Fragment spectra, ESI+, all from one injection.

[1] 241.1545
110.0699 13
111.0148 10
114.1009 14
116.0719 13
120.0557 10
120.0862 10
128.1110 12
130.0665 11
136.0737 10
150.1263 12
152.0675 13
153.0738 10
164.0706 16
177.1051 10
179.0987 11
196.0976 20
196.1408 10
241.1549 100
Tentative composition C12H21N2O3+. It comes off at 0.8 min.

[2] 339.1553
106.0744 6
117.0551 7 C5H9O3+
131.0889 6
143.0895 7
148.0709 11
160.0756 100 C10H10NO+
161.0017 6
161.0787 7
162.0487 6
167.0469 8
168.8687 6
175.0426 6
196.0656 7
198.9157 6
202.0915 8
267.0809 6
322.1278 15 C16H20NO6+ (loss of NH3)
323.9708 6
Tentative composition C16H23N2O6+. Confidence 0.67. It comes off at 1.0 min.
Possible structures for C16H22N2O6 [M+H]+ (probability): Desoxyfructo-serotonin, O=C(CNCCc1c[nH]c2ccc(O)cc12)C(O)C(O)C(O)CO, p=0.18; not listed, p=0.82

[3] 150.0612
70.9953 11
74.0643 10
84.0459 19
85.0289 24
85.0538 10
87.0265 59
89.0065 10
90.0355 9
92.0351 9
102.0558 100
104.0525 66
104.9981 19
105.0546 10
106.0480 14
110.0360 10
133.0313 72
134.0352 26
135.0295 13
Fragments with one fitting formula: 102.0558 C4H8NO2+. It comes off at 0.4 min.

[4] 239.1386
84.0806 12 C5H10N+
105.0345 13 C7H5O+
105.0692 17 C8H9+
123.0443 100 C7H7O2+
123.0759 16 C3H11N2O3+
124.0421 11
135.0430 13
146.9598 11
150.0628 13
150.1018 12
152.0682 21
167.8727 14
172.9548 12
190.9231 13
191.0338 13
214.9820 11
218.9416 11
222.1125 35 C12H16NO3+ (loss of NH3)
Tentative composition C12H19N2O3+. Confidence 0.53. It comes off at 0.9 min.
Possible structures for C12H18N2O3 [M+H]+ (probability): NCCCCNC(=O)COc1ccc(O)cc1 (in silico), p=0.12; not listed, p=0.88

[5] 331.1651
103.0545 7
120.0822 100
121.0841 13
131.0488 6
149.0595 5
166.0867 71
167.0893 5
Composition C18H23N2O4+; not identified further. It comes off at 1.1 min.

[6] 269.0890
93.0695 8 C7H9+
94.0388 8
103.0540 20 C8H7+
106.0661 7 C7H8N+
110.0363 10 C6H6O2+•
115.9647 7
120.0813 55 C8H10N+
121.0870 14
132.0445 6 C8H6NO+
136.0613 46 C4H10NO4+
136.1057 6
137.0457 100 C5H5N4O+
137.9794 6
138.0488 8
139.9577 7
166.0897 20
185.0194 7 C6H5N2O5+ (loss of C4H8N2)
194.0134 7
Ion C10H13N4O5+, likely [M+H]+ of C10H12N4O5; structure open. Likely class: Purine nucleosides. Confidence 0.84. It comes off at 1.3 min.
Possible structures for C10H12N4O5 [M+H]+ (probability): Allopurinol riboside, OCC1OC(n2ncc3c(O)ncnc32)C(O)C1O, p=0.28; Inosine, O=c1nc[nH]c2c1ncn2C1OC(CO)C(O)C1O, p=0.07; not listed, p=0.65

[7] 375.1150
86.0945 12
96.0607 14
110.0346 100 C4H4N3O+
111.0351 28
116.0697 13
120.0852 29
128.0457 55 C4H6N3O2+
147.0809 12 C10H11O+
166.0867 14 C9H12NO2+
167.0886 12
176.0754 13
183.0559 11 C11H7N2O+
188.0484 10
191.9860 12
197.0697 21
225.0664 12
242.0704 13
243.0717 39
Tentatively Nc1c(C(=O)NC(CC(=O)O)C(=O)O)ncn1C1OC(CO)C(O)C1O (C13H18N4O9, [M+H]+). Confidence 0.58. It comes off at 1.7 min.
Possible structures for C13H18N4O9 [M+H]+ (probability): Nc1c(C(=O)NC(CC(=O)O)C(=O)O)ncn1C1OC(CO)C(O)C1O, p=0.58; not listed, p=0.42

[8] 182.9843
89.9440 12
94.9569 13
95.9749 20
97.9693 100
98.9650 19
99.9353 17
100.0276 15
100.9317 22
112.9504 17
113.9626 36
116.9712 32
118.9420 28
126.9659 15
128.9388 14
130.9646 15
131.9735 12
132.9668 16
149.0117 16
Reads as inorganic or metal-containing ion. A better scan would help confirm this. Confidence 0.76. It comes off at 0.2 min.

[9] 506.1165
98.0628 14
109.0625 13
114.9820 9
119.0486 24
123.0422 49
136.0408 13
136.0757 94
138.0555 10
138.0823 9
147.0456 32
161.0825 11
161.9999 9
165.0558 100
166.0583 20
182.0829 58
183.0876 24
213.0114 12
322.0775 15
Fragments with one fitting formula: 138.0555 C7H8NO2+. It comes off at 0.6 min.

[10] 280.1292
93.0708 3
103.0547 14 C8H7+
120.0809 100 C8H10N+
121.0840 12
133.0611 7 C4H9N2O3+
Tentative composition C13H18N3O4+. Likely class: Carboxylic acids and derivatives. Confidence 0.62. It comes off at 1.0 min.
Possible structures for C13H17N3O4 [M+H]+ (probability): Phe-Asn, NC(=O)CC(NC(=O)C(N)Cc1ccccc1)C(=O)O, p=0.08; Phe-Gly-Gly, NC(Cc1ccccc1)C(=O)NCC(=O)NCC(=O)O, p=0.05; NC(=O)C(CC(=O)O)NC(=O)C(N)Cc1ccccc1, p=0.04; not listed, p=0.83

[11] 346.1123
102.9723 7
120.0480 12
124.0712 8
131.0479 7
138.0547 16 C7H8NO2+
142.9563 8
146.9782 8
148.0392 23 C8H6NO2+
152.1011 7
164.9870 7
166.0484 100
167.0536 18
168.0640 8
183.1338 7
184.0611 36 C8H10NO4+
187.1425 10
206.9795 9
272.0198 7
Tentative composition C14H20NO9+. Confidence 0.85. It comes off at 1.7 min.

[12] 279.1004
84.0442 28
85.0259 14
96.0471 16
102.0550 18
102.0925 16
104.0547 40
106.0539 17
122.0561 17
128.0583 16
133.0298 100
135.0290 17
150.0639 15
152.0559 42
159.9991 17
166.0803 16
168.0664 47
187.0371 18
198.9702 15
Composition C10H19N2O5S+; not identified further. A better scan would help confirm this. It comes off at 1.4 min.

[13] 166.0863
77.0374 5
79.0560 7
80.9452 3
84.9606 4
88.9385 4
91.0541 17 C7H7+ (loss of C2H5NO2)
92.0608 7
93.0697 14 C7H9+ (loss of C2H3NO2)
102.0441 4
103.0553 100 C8H7+ (loss of CH5NO2)
104.0574 11
107.0490 5 C7H7O+ (loss of C2H5NO)
118.0649 6 C8H8N+ (loss of CH4O2)
119.0490 4
120.0809 84 C8H10N+ (loss of CH2O2)
121.0846 9
122.0875 3
142.9649 3
Tentatively Phenylalanine, NC(Cc1ccccc1)C(=O)O (C9H11NO2, [M+H]+). Confidence 0.66. It comes off at 1.6 min.
Possible structures for C9H11NO2 [M+H]+ (probability): Phenylalanine, NC(Cc1ccccc1)C(=O)O, p=0.66; not listed, p=0.34

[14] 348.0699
85.0280 5 C4H5O2+
98.9849 5
119.0343 4
120.0811 13 C8H10N+
136.0618 100 C5H6N5+ protonated adenine
137.0623 3
164.9955 19
166.0895 5
[M+H]+ of C10H14N5O7P, probably adenosine 5'-monophosphate, Nc1ncnc2c1ncn2C1OC(COP(=O)(O)O)C(O)C1O. Likely class: Purine nucleotides. Confidence 0.72. It comes off at 1.3 min.
Possible structures for C10H14N5O7P [M+H]+ (probability): adenosine 5'-monophosphate, Nc1ncnc2c1ncn2C1OC(COP(=O)(O)O)C(O)C1O, p=0.72; 2'-Adenylic acid, Nc1ncnc2c1ncn2C1OC(CO)C(O)C1OP(=O)(O)O, p=0.05; 3'-AMP, Nc1ncnc2c1ncn2C1OC(CO)C(OP(=O)(O)O)C1O, p=0.04; 7-(5-O-phosphono-ribofuranosyl)-7H-purin-2-amine, N=c1nc2ncn(C3OC(COP(=O)(O)O)C(O)C3O)c2c[nH]1, p=0.03; not listed, p=0.16

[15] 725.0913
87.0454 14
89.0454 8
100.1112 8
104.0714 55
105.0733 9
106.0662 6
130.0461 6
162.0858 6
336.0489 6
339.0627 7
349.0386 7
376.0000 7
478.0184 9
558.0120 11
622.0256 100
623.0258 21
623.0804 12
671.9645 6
Fragments with one fitting formula: 106.0662 C7H8N+, 104.0714 C4H10NO2+, 100.1112 C6H14N+. It comes off at 0.9 min.

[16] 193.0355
68.9963 6 C3HO2+
87.0055 8
88.0112 4
91.0192 5
111.0082 100 C5H3O3+ (loss of CH6O4)
112.0097 21
115.0023 13 C4H3O4+ (loss of C2H6O3)
116.0080 8
129.0175 21 C5H5O4+ (loss of CH2O2 + H2O)
129.0575 7
130.0238 5
134.1001 5
138.8431 5
139.0028 48
140.0076 11
140.8755 4
141.0106 6
157.0123 6 C6H5O5+ (loss of 2 H2O)
[M+H]+ of C6H8O7, probably Citric acid, O=C(O)CC(O)(CC(=O)O)C(=O)O. Likely class: Carboxylic acids and derivatives. A better scan would help confirm this. Confidence 0.81. It comes off at 0.4 min.
Possible structures for C6H8O7 [M+H]+ (probability): Citric acid, O=C(O)CC(O)(CC(=O)O)C(=O)O, p=0.81; not listed, p=0.19

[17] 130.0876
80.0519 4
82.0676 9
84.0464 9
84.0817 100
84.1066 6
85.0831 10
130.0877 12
Losses from the precursor: CH2O2 to 84.0817. Fragments with one fitting formula: 84.0817 C5H10N+. Possible markers: 84.0817 (lysine or pipecolate immonium). It comes off at 0.3 min.

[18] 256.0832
79.9114 4
80.0507 4
80.0568 4
84.0464 20
115.0412 6
124.0393 100 C6H6NO2+
125.0399 12
125.0638 4
128.1085 4
130.0510 88 C5H8NO3+
130.0866 14
146.0619 3
163.0906 3
Ion C11H14NO6+, likely [M+H]+ of C11H13NO6; structure open. A better scan would help confirm this. Confidence 0.73. It comes off at 0.4 min.
Possible structures for C11H13NO6 [M+H]+ (probability): ribosylnicotinic acid, O=C([O-])c1ccc[n+](C2OC(CO)C(O)C2O)c1, p=0.34; O=C([O-])c1ccc[n+](C2OCC(O)C(O)C2O)c1, p=0.04; not listed, p=0.62

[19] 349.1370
112.0875 9 C5H10N3+
115.0898 12
116.0710 25 C5H10NO2+
130.0974 27 C5H12N3O+
136.0633 10 C7H8N2O+•
150.0578 9
158.0932 14 C6H12N3O2+
164.0339 10 C8H6NO3+
175.1198 100 C6H15N4O2+
190.0491 9 C10H8NO3+
208.0578 9
226.0735 9
235.0710 21 C11H11N2O4+
236.0587 24
237.0591 10
245.1245 18 C9H17N4O4+
289.1173 11
349.1362 21 precursor
Ion C12H21N4O8+, likely [M+H]+ of C12H20N4O8; structure open. Likely class: Carboxylic acids and derivatives. Confidence 0.87. It comes off at 0.4 min.
Possible structures for C12H20N4O8 [M+H]+ (probability): N=C(N)NCCCC(NC(=O)C(O)(CC(=O)O)CC(=O)O)C(=O)O, p=0.26; N2-(2-Carboxymethyl-2-hydroxysuccinoyl)arginine, COC(=O)C(O)(CC(=O)O)C(=O)NC(CCCNC(=N)N)C(=O)O, p=0.06; not listed, p=0.68

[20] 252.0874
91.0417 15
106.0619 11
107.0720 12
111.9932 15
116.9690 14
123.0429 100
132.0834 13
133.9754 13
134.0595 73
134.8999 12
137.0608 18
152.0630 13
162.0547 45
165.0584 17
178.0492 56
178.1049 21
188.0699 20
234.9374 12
Tentative composition C12H14NO5+. It comes off at 1.7 min.

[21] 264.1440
86.1000 7
96.0763 8
98.0979 7
100.1132 7
108.0476 9
126.0579 10
128.1059 14
131.0576 15
132.0656 11 C5H10NO3+
136.1080 7
158.0808 8 C7H12NO3+
164.1122 9
182.1189 35
188.0912 7 C8H14NO4+ (loss of C3H8O2)
200.1276 100 C10H18NO3+ (loss of CH2O2 + H2O)
201.1319 19
228.1248 9
246.1285 7
Ion C11H22NO6+, likely [M+H]+ of C11H21NO6; structure open. Likely class: Carboxylic acids and derivatives. A better scan would help confirm this. Confidence 0.92. It comes off at 0.7 min.
Possible structures for C11H21NO6 [M+H]+ (probability): CC(C)CC(NCC(=O)C(O)C(O)CO)C(=O)O, p=0.17; CC(C)CC(NCC1(O)OCC(O)C1O)C(=O)O (in silico), p=0.15; not listed, p=0.68

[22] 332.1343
93.0559 3
106.0663 8
108.0812 61 C7H10N+
109.0848 11
123.0656 8 C4H11O4+
124.0748 23 C7H10NO+
125.0785 4
134.0593 12 C8H8NO+
136.0767 15 C8H10NO+
152.0708 100 C8H10NO2+
153.0743 9
154.0844 3
165.0517 3
170.0800 7
182.0776 4
314.1233 29 C14H20NO7+ (loss of H2O)
315.1276 4
332.1320 19 precursor
Tentatively Pyridoxine + O-Hex, Cc1ncc(COC2OC(CO)C(O)C(O)C2O)c(CO)c1O or a related isomer (C14H21NO8, [M+H]+). Likely class: Pyridines and derivatives. Confidence 0.66. It comes off at 0.5 min.
Possible structures for C14H21NO8 [M+H]+ (probability): Pyridoxine + O-Hex, Cc1ncc(COC2OC(CO)C(O)C(O)C2O)c(CO)c1O, p=0.24; Cc1ncc(COCC2OC(O)C(O)C(O)C2O)c(CO)c1O, p=0.06; Cc1ncc(COC2(CO)OC(CO)C(O)C2O)c(CO)c1O, p=0.04; not listed, p=0.66

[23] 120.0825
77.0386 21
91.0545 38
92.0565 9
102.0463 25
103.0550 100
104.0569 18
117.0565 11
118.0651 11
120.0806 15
Losses from the precursor: NH3 to 103.0550. Fragments with one fitting formula: 118.0651 C8H8N+, 103.0550 C8H7+, 91.0545 C7H7+, 77.0386 C6H5+. Possible markers: 91.0545 (benzyl or tropylium). It comes off at 1.1 min.

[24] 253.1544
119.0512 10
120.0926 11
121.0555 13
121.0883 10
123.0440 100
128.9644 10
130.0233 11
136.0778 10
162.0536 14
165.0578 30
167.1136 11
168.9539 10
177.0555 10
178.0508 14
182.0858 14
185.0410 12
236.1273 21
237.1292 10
Ion C13H21N2O3+, likely [M+H]+ of C13H20N2O3; structure open. Much of the strong signal is not assigned to this ion. It comes off at 1.8 min.

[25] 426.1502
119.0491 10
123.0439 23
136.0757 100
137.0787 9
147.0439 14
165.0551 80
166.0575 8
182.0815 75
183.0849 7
Formula candidates: C18H24N3O9+, score 0.29. It comes off at 0.6 min.

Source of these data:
Source: Solanum tuberosum
Acquired on: maXis Impact
Preparation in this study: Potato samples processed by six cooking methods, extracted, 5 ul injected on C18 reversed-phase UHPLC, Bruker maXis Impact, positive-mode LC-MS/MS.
Strain: Russet Burbank
Treatment: raw (unprocessed)
Material: potato tuber
Method: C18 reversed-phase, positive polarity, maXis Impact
Flesh color: White
Project: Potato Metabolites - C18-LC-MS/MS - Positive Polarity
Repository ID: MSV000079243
